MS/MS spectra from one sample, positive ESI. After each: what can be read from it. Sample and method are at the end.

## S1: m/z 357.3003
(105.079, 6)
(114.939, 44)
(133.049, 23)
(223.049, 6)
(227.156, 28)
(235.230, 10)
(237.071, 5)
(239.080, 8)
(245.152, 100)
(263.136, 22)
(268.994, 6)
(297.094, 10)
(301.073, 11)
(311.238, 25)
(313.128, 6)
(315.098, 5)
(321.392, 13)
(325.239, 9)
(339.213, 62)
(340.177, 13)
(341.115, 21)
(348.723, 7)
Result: Best ion formula, uncertain: C21H41O4+. Some main peaks are unassigned, so the spectrum may be mixed. Retention 9.4 min.

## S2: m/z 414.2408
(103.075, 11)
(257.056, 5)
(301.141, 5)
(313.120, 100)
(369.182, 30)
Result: Mass differences fit C2H7N to 369.182. Small ions: 103.075 C5H11O2+. Formula: undetermined. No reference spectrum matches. Retention 9.4 min.

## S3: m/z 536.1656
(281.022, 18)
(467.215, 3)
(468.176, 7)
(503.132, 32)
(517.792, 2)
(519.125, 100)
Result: Reads as siloxane background ion. This scan alone may not settle the call. Retention 9.5 min.

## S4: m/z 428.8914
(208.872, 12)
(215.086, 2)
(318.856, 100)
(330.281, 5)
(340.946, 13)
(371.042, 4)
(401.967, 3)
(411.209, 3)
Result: Ion formula C9H16Cl6O4P+; adduct and structure open. This scan alone may not settle the call. Retention 9.6 min.

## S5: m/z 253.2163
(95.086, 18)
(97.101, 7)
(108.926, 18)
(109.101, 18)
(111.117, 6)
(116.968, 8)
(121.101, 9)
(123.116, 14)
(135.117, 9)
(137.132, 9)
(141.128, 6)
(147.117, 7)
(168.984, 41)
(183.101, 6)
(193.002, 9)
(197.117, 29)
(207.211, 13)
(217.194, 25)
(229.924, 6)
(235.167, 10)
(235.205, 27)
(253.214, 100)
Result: Mass differences fit H2O to 235.205, 2 H2O to 217.194, CH2O2 to 207.211. Small ions: 141.128 C9H17O+, 137.132 C10H17+, 135.117 C10H15+, 123.116 C9H15+, 121.101 C9H13+, 111.117 C8H15+, 109.101 C8H13+, 97.101 C7H13+, 95.086 C7H11+. Formula: undetermined. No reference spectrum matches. Retention 9.6 min.

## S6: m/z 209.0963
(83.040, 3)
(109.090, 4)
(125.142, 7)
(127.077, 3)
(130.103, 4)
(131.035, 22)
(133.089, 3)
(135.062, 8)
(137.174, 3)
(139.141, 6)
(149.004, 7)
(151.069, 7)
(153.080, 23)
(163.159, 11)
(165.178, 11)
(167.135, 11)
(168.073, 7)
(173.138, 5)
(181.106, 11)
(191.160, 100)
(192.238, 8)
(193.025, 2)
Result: Ion formula C15H13O+; adduct and structure open. This scan alone may not settle the call. Some main peaks are unassigned, so the spectrum may be mixed. Retention 9.8 min.

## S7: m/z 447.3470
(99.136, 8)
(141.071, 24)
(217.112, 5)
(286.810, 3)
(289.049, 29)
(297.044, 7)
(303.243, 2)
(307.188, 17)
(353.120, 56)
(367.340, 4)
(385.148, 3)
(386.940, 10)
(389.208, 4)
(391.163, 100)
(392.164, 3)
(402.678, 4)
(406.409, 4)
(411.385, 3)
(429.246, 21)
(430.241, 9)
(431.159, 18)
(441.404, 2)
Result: Best ion formula, uncertain: C28H47O4+. Some main peaks are unassigned, so the spectrum may be mixed. Retention 9.9 min.

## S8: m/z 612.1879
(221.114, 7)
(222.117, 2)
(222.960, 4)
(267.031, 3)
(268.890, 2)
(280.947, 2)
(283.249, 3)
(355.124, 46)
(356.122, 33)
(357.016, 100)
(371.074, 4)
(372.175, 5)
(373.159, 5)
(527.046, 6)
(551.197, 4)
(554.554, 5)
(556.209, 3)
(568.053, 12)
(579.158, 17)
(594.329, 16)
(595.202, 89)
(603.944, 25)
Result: Reads as siloxane background ion. This scan alone may not settle the call. Retention 9.9 min.

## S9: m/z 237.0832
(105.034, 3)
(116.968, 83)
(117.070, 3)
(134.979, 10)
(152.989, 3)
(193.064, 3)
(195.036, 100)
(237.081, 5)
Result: Reads as calcium adduct ion (CaC8H21O3S+). Retention 10.0 min.

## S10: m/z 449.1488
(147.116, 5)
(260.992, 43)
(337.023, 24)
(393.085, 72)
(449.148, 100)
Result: Mass differences fit C4H8 to 393.085. Small ions: 147.116 C11H15+. Tentative formulas, best first: C20H25N4O6S+, score 0.41. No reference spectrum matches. Retention 10.0 min.

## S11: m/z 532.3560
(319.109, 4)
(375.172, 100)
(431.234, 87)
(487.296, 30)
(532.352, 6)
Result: Mass differences fit C2H7N to 487.296. Tentative formulas, best first: C31H51NO4P+, score 0.75. Top candidate: [M+H]+ of C31H50NO4P. If C31H51NO4P+: fragments: 487.296 C29H44O4P+, 431.234 C25H36O4P+, 375.172 C21H28O4P+, 319.109 C17H20O4P+. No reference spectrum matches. Retention 10.1 min.

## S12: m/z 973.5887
(262.990, 6)
(319.143, 9) C11H29O6P2+
(375.152, 60)
(431.234, 60) C25H36O4P+
(487.281, 100)
(929.354, 2)
(941.400, 2)
(956.695, 3)
Result: Best ion formula, uncertain: C58H87O8P2+. This scan alone may not settle the call. Retention 10.3 min.
Chance of each structure for C29H43O4P [2M+H]+: 0.30 CC(C)(C)c1cc2c(c(C(C)(C)C)c1)OP(=O)(O)Oc1c(cc(C(C)(C)C)cc1C(C)(C)C)C2 | 0.70 none of these

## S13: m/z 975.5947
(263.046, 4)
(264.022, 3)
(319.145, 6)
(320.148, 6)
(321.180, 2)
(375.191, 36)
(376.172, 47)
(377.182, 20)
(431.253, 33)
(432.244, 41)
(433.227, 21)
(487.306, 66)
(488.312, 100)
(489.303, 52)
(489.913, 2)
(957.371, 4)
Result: Best ion formula, uncertain: C58H87O8P2+. The selected precursor is its M+2 isotope peak. Retention 10.4 min.

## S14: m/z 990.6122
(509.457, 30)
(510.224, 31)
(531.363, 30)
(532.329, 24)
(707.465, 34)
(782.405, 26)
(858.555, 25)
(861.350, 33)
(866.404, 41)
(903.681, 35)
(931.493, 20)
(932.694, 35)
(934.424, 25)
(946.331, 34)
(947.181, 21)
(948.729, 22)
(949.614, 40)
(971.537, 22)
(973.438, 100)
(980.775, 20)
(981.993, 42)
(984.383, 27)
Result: Best ion formula, uncertain: C58H90NO8P2+. Another ion of the same compound would help confirm this. Retention 10.5 min.

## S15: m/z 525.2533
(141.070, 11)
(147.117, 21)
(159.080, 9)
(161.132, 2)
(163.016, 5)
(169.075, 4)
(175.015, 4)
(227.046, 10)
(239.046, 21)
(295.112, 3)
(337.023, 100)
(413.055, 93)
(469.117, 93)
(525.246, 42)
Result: Small ions: 147.117 C11H15+, 141.070 C11H9+. Formula: undetermined. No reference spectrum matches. Retention 10.7 min.

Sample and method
Organism: Homo sapiens
Acquired on: LTQ Orbitrap Velos
This injection: material: cultured lung cells, lipid extract; extract: MPLEx chloroform/methanol, organic phase (lipids); time: 7 h; strain: Calu-3; method: lipidomics LC-MS/MS, positive mode, C18 column, LTQ Orbitrap Velos; treatment: mock infection
Project: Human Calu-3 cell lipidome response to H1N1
Keywords: omics, lipidomics, H7N9
